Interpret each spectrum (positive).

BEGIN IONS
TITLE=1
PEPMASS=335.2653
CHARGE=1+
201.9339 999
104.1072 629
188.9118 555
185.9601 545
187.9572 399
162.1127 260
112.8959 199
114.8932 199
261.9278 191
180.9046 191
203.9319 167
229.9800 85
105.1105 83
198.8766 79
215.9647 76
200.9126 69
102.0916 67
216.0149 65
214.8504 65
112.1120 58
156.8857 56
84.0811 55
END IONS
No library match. Formula: undetermined. Small ions: 162.1127 C7H16NO3+, 112.1120 C7H14N+, 104.1072 C5H14NO+, 102.0916 C5H12NO+, 84.0811 C5H10N+. Often a marker: 104.1072 (choline); isomers are possible. RT = 0.2 min

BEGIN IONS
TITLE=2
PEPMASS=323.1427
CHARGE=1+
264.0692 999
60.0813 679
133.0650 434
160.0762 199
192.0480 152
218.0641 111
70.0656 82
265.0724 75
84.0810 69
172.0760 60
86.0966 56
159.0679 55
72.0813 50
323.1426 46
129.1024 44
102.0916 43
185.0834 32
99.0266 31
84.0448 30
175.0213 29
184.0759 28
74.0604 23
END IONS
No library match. Formula candidates: C16H23N2O3S+ (score 0.58, explains 96%). If right, neutral C16H22N2O3S, [M+H]+. If C16H23N2O3S+: main product ions: 264.0692 C13H14NO3S+, 218.0641 C12H12NOS+, 192.0480 C10H10NOS+, 172.0760 C11H10NO+, 160.0762 C10H10NO+, 133.0650 C9H9O+, 129.1024 C6H13N2O+, 102.0916 C5H12NO+, 86.0966 C5H12N+, 84.0810 C5H10N+, 72.0813 C4H10N+, 70.0656 C4H8N+, 60.0813 C3H10N+. Neutral losses: C3H9N to 264.0692. RT = 0.5 min

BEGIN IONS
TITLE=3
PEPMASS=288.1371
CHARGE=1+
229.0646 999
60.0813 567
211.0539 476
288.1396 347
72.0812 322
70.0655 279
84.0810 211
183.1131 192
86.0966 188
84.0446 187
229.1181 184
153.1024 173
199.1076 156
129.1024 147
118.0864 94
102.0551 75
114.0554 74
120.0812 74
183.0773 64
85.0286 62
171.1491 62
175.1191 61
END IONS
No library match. Formula candidates: C12H22N3O3S+ (score 0.14, explains 95%). Neutral losses: C3H9N to 229.0646. Small ions: 153.1024 C8H13N2O+, 129.1024 C6H13N2O+, 120.0812 C8H10N+, 118.0864 C5H12NO2+, 114.0554 C5H8NO2+, 102.0551 C4H8NO2+, 86.0966 C5H12N+, 85.0286 C4H5O2+, 84.0810 C5H10N+, 84.0446 C4H6NO+, 72.0812 C4H10N+, 70.0655 C4H8N+, 60.0813 C3H10N+. Often a marker: 86.0966 (leucine or isoleucine immonium), 84.0810 (lysine or pipecolate immonium), 84.0446 (glutamate or glutamine fragment); isomers are possible. RT = 0.5 min

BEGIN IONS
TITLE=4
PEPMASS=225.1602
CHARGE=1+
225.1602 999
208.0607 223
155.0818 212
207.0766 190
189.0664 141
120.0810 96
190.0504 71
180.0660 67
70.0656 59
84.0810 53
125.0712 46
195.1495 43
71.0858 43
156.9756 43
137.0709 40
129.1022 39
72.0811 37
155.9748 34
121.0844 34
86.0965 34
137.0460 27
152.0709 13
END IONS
Ion formula probably C12H21N2O2+. Another ion of the same compound would help confirm this. RT = 0.6 min

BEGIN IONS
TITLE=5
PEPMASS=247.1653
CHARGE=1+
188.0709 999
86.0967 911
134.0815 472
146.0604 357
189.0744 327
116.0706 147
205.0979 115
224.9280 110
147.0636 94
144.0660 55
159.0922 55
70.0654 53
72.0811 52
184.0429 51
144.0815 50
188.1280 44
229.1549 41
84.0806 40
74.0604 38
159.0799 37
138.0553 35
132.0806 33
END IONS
Ion C11H23N2O4+, likely [M+H]+ of C11H22N2O4; structure open. Much of the strong signal is not assigned to this ion. RT = 0.9 min

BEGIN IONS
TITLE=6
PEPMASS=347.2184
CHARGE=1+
102.0914 999 C5H12NO+
70.0654 678 C4H8N+
347.2173 519 C16H31N2O6+ precursor
86.0966 390 C5H12N+
129.1025 287 C6H13N2O+
84.0810 268 C5H10N+
72.0813 215 C4H10N+
60.0812 178 C3H10N+
120.0808 108 C8H10N+
288.1451 75 C13H22NO6+ loss of C3H9N
147.1127 71 C6H15N2O2+
84.0446 58 C4H6NO+
127.0868 57 C6H11N2O+
130.0857 57 C6H12NO2+
110.0714 56
126.0550 50 C6H8NO2+
173.1282 50 C8H17N2O2+ loss of C8H14O4
END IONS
Tentatively CC(C)(C)OC(=O)NCCCCC(NC(=O)OC(C)(C)C)C(=O)O (C16H30N2O6, [M+H]+). RT = 1.1 min

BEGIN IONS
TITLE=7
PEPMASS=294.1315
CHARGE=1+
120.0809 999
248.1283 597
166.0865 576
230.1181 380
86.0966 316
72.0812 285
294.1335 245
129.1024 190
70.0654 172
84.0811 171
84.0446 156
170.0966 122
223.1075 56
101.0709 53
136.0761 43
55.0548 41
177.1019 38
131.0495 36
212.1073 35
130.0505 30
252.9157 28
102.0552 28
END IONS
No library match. Formula: undetermined. Small ions: 170.0966 C12H12N+, 129.1024 C6H13N2O+, 120.0809 C8H10N+, 101.0709 C4H9N2O+, 86.0966 C5H12N+, 84.0811 C5H10N+, 84.0446 C4H6NO+, 72.0812 C4H10N+, 70.0654 C4H8N+. Often a marker: 120.0809 (phenylalanine immonium), 86.0966 (leucine or isoleucine immonium), 84.0811 (lysine or pipecolate immonium); isomers are possible. RT = 1.3 min

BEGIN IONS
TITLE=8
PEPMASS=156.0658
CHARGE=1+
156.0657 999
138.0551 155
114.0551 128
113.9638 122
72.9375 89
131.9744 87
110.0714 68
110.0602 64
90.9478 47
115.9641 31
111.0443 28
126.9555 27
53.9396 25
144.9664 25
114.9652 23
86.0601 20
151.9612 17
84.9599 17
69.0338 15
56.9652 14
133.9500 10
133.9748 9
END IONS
Ion C7H10NO3+, likely [M+H]+ of C7H9NO3; structure open. RT = 2.0 min

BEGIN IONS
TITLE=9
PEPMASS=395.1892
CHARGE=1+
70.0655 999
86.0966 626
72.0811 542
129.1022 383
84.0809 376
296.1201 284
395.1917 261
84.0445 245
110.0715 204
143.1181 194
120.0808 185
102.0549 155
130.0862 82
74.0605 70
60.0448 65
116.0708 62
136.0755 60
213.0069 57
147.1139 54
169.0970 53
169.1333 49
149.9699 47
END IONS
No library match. Formula candidates: C13H27N6O8+ (score 0.22, explains 97%). Small ions: 143.1181 C7H15N2O+, 120.0808 C8H10N+, 116.0708 C5H10NO2+, 110.0715 C5H8N3+, 102.0549 C4H8NO2+, 86.0966 C5H12N+, 84.0809 C5H10N+, 84.0445 C4H6NO+, 74.0605 C3H8NO+, 72.0811 C4H10N+, 70.0655 C4H8N+, 60.0448 C2H6NO+. Often a marker: 120.0808 (phenylalanine immonium), 110.0715 (histidine immonium), 86.0966 (leucine or isoleucine immonium); isomers are possible. RT = 2.1 min

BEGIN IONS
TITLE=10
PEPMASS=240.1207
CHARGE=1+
240.1212 999 C10H19NNaO4+ precursor
89.0599 410 C4H9O2+ loss of C6H10NNaO2
133.0859 246 C6H13O3+ loss of C4H6NNaO
127.0363 112 C4H8NaO3+ loss of C6H11NO
103.0755 81 C5H11O2+ loss of C5H8NNaO2
59.0498 72 C3H7O+ loss of C7H12NNaO3
237.0764 71
70.0654 71 C4H8N+ loss of C6H11NaO4
194.9445 65
180.0762 56
175.9844 53
72.0807 51 C4H10N+ loss of C6H9NaO4
51.0286 44
55.0531 41
END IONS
Ion formula probably C10H19NNaO4+. RT = 2.4 min

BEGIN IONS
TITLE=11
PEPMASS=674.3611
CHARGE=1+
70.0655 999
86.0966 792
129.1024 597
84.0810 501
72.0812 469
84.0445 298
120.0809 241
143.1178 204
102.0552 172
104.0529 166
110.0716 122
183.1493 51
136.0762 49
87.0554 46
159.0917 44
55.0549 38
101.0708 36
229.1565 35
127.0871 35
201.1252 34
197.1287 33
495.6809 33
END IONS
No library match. Formula: undetermined. Small ions: 129.1024 C6H13N2O+, 120.0809 C8H10N+, 110.0716 C5H8N3+, 102.0552 C4H8NO2+, 86.0966 C5H12N+, 84.0810 C5H10N+, 84.0445 C4H6NO+, 72.0812 C4H10N+, 70.0655 C4H8N+. Often a marker: 120.0809 (phenylalanine immonium), 86.0966 (leucine or isoleucine immonium), 84.0810 (lysine or pipecolate immonium); isomers are possible. RT = 3.5 min

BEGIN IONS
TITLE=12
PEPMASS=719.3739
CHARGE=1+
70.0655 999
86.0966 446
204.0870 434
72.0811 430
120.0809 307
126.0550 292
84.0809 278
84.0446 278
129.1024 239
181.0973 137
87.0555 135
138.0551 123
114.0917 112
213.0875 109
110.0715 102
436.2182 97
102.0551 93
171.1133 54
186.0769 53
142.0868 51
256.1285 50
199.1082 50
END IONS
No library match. Formula: undetermined. Small ions: 171.1133 C8H15N2O2+, 142.0868 C7H12NO2+, 138.0551 C7H8NO2+, 129.1024 C6H13N2O+, 126.0550 C6H8NO2+, 120.0809 C8H10N+, 114.0917 C6H12NO+, 110.0715 C5H8N3+, 102.0551 C4H8NO2+, 87.0555 C3H7N2O+, 86.0966 C5H12N+, 84.0809 C5H10N+, 84.0446 C4H6NO+, 72.0811 C4H10N+, 70.0655 C4H8N+. Often a marker: 120.0809 (phenylalanine immonium), 86.0966 (leucine or isoleucine immonium), 84.0809 (lysine or pipecolate immonium); isomers are possible. RT = 3.5 min

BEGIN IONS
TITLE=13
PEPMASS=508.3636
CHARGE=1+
508.3652 999 C29H50NO6+ precursor
413.2695 680 C26H37O4+ loss of C3H13NO2
102.0915 355 C5H12NO+
395.2587 299 C26H35O3+ loss of C3H15NO3
481.2463 178
301.2163 142 C20H29O2+
261.1849 116 C17H25O2+
449.2882 107
60.0813 55 C3H10N+
377.2468 55 C26H33O2+ loss of C3H17NO4
211.1497 54
463.2392 49
119.0860 40 C9H11+
414.2729 37
133.1014 36 C10H13+
225.1644 36 C17H21+
147.0803 34 C10H11O+
253.1594 34 C18H21O+
199.1121 32 C14H15O+
145.1013 30 C11H13+
149.0966 30 C10H13O+
171.1167 29 C13H15+
END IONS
Ion formula probably C29H50NO6+. RT = 4.0 min

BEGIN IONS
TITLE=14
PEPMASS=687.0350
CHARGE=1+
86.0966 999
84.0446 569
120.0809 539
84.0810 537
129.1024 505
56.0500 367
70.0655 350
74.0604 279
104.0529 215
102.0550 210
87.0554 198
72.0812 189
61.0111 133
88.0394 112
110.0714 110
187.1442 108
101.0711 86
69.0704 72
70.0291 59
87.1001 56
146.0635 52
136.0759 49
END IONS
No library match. Formula: undetermined. Small ions: 129.1024 C6H13N2O+, 120.0809 C8H10N+, 110.0714 C5H8N3+, 102.0550 C4H8NO2+, 101.0711 C4H9N2O+, 88.0394 C3H6NO2+, 87.0554 C3H7N2O+, 86.0966 C5H12N+, 84.0810 C5H10N+, 84.0446 C4H6NO+, 74.0604 C3H8NO+, 72.0812 C4H10N+, 70.0655 C4H8N+, 70.0291 C3H4NO+, 69.0704 C5H9+, 56.0500 C3H6N+. Often a marker: 120.0809 (phenylalanine immonium), 86.0966 (leucine or isoleucine immonium), 84.0810 (lysine or pipecolate immonium); isomers are possible. RT = 4.0 min

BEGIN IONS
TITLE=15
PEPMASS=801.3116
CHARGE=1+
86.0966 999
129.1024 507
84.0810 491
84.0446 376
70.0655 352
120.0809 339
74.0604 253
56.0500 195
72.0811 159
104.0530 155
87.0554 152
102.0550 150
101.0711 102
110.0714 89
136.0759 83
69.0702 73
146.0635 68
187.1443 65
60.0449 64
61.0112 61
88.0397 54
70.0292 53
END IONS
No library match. Formula: undetermined. Small ions: 136.0759 C8H10NO+, 129.1024 C6H13N2O+, 120.0809 C8H10N+, 110.0714 C5H8N3+, 102.0550 C4H8NO2+, 101.0711 C4H9N2O+, 88.0397 C3H6NO2+, 87.0554 C3H7N2O+, 86.0966 C5H12N+, 84.0810 C5H10N+, 84.0446 C4H6NO+, 74.0604 C3H8NO+, 72.0811 C4H10N+, 70.0655 C4H8N+, 70.0292 C3H4NO+, 69.0702 C5H9+, 60.0449 C2H6NO+, 56.0500 C3H6N+. Often a marker: 120.0809 (phenylalanine immonium), 86.0966 (leucine or isoleucine immonium), 84.0810 (lysine or pipecolate immonium); isomers are possible. RT = 4.1 min
